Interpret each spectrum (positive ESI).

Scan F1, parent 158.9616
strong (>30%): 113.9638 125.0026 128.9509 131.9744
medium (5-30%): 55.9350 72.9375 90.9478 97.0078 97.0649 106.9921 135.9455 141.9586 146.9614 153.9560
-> Reads as inorganic or metal-containing ion. Estimated probability 0.80. Eluted at 0.9 min.

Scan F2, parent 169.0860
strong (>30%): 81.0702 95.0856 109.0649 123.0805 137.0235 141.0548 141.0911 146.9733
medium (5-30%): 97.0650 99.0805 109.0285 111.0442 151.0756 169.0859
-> C9H13O3+; most likely C9H12O3 as [M+H]+. No structure assigned. Estimated probability 0.87. Eluted at 0.9 min.
Peak assignments: 169.0859 = C9H13O3+ (precursor) | 151.0756 = C9H11O2+ | 141.0911 = C8H13O2+ | 141.0548 = C7H9O3+ | 123.0805 = C8H11O+ | 111.0442 = C6H7O2+ | 109.0649 = C7H9O+ | 109.0285 = C6H5O2+ | 99.0805 = C6H11O+ | 97.0650 = C6H9O+ | 95.0856 = C7H11+ | 81.0702 = C6H9+
Structure candidates for C9H12O3 [M+H]+, most likely first: Epoxyoxophorone, CC1(C)CC(=O)C2OC2(C)C1=O 10% | 8-oxaspiro[4.5]decane-7,9-dione, O=C1CC2(CCCC2)CC(=O)O1 7% | 5-(2-methylpropyl)-3H-pyran-2,6-dione, CC(C)CC1=CCC(=O)OC1=O 4% | 5-acetyl-4,6-dimethyl-3,4-dihydropyran-2-one, CC(=O)C1=C(C)OC(=O)CC1C 4% | none of these 75%

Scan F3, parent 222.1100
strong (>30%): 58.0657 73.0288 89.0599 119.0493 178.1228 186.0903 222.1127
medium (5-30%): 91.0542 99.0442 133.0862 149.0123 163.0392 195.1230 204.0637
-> C12H16NO3+; most likely C12H15NO3 as [M+H]+. No structure assigned. Estimated probability 0.84. Eluted at 0.9 min.
Peak assignments: 222.1127 = C12H16NO3+ (precursor) | 178.1228 = C11H16NO+ | 163.0392 = C9H7O3+ | 119.0493 = C8H7O+ | 99.0442 = C5H7O2+ | 91.0542 = C7H7+ | 73.0288 = C3H5O2+ | 58.0657 = C3H8N+

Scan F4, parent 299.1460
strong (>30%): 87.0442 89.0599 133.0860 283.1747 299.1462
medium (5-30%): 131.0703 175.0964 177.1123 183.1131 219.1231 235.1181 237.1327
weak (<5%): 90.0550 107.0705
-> Best ion formula, uncertain: C13H24NaO6+. A better scan would help confirm this. Estimated probability 0.71. Eluted at 0.9 min.
Peak assignments: 299.1462 = C13H24NaO6+ (precursor) | 237.1327 = C10H21O6+ | 235.1181 = C10H19O6+ | 219.1231 = C10H19O5+ | 177.1123 = C8H17O4+ | 175.0964 = C8H15O4+ | 133.0860 = C6H13O3+ | 131.0703 = C6H11O3+ | 89.0599 = C4H9O2+ | 87.0442 = C4H7O2+

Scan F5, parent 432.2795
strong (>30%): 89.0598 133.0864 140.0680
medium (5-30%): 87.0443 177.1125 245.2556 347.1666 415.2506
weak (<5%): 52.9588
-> [M+NH4]+ of C18H38O10, probably Nonaethylene glycol, OCCOCCOCCOCCOCCOCCOCCOCCOCCO. Likely class: Organooxygen compounds. Estimated probability 0.85. Eluted at 0.9 min.
Peak assignments: 177.1125 = C8H17O4+ from *CCOCCOCCOCCO | 133.0864 = C6H13O3+ from *CCOCCOCCO | 89.0598 = C4H9O2+ from *CCOCCO | 87.0443 = C4H7O2+
Structure candidates for C18H38O10 [M+NH4]+, most likely first: Nonaethylene glycol, OCCOCCOCCOCCOCCOCCOCCOCCOCCO 85% | none of these 15%

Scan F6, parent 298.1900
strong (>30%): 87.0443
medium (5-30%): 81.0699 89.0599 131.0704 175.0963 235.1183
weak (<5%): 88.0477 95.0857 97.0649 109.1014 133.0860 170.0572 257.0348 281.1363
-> By mass alone: 89.0599 C4H9O2+, 87.0443 C4H7O2+, 81.0699 C6H9+. Eluted at 0.9 min.

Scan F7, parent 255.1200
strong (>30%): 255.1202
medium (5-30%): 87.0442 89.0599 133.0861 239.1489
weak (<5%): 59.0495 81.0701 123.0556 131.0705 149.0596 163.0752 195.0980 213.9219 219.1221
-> C11H20NaO5+; most likely C11H20O5 as [M+Na]+. No structure assigned. A better scan would help confirm this. Estimated probability 0.75. Eluted at 0.9 min.
Peak assignments: 255.1202 = C11H20NaO5+ (precursor) | 219.1221 = C10H19O5+ | 163.0752 = C10H11O2+ | 149.0596 = C9H9O2+ | 133.0861 = C6H13O3+ | 131.0705 = C6H11O3+ | 89.0599 = C4H9O2+ | 87.0442 = C4H7O2+ | 81.0701 = C6H9+ | 59.0495 = C3H7O+

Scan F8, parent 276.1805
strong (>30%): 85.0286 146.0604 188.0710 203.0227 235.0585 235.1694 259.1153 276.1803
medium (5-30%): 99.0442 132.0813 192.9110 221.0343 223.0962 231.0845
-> Best ion formula, uncertain: C13H26NO5+. A better scan would help confirm this. Eluted at 0.9 min.

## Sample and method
Organism or sample type: Homo sapiens
Instrument: Q Exactive
Extract: ethanol-water (9:1)
Method: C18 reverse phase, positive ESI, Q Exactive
Material: feces
Tags: SEED, untargeted metabolomics, fecal
